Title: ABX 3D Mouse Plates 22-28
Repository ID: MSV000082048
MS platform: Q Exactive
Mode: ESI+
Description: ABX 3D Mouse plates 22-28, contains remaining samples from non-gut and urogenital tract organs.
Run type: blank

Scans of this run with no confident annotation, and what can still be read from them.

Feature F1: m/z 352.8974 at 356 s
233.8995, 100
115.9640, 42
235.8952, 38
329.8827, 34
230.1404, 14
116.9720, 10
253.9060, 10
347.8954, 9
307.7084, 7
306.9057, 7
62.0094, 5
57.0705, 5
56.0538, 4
Likely inorganic or metal-containing ion.

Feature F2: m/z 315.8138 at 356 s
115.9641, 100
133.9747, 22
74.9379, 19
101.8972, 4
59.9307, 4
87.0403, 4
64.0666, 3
Likely inorganic or metal-containing ion.

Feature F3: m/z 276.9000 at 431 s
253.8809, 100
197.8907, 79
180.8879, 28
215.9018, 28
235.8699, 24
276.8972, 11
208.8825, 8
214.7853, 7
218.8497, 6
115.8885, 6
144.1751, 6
Likely inorganic or metal-containing ion.

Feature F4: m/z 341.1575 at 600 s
341.1573, 100 (precursor)
197.0784, 29 (C8H14NaO4+)
253.1411, 13 (C12H22NaO4+)
80.9479, 6
89.0600, 6 (C4H9O2+)
153.9024, 5
88.9897, 5
74.0884, 5
Tentative composition C15H26NaO7+.

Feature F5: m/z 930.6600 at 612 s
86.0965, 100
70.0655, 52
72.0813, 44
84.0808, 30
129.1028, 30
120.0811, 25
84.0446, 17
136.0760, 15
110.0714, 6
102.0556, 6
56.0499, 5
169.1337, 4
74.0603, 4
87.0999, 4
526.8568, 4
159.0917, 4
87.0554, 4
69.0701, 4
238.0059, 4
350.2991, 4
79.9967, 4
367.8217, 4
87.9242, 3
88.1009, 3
No confident match or formula.

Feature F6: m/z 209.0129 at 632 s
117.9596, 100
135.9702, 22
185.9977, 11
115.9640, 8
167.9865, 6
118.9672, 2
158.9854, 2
Likely inorganic or metal-containing ion.

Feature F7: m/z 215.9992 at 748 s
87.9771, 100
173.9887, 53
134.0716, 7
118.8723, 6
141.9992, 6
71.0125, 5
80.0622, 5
Precursor loses C2H2O to 173.9887.

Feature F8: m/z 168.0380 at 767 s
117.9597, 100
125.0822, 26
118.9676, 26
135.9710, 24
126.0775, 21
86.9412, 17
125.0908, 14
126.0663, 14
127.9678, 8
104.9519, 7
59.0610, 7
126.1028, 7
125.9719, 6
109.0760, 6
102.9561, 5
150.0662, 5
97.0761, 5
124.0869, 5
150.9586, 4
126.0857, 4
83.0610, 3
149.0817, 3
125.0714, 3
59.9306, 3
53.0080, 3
Unassigned.
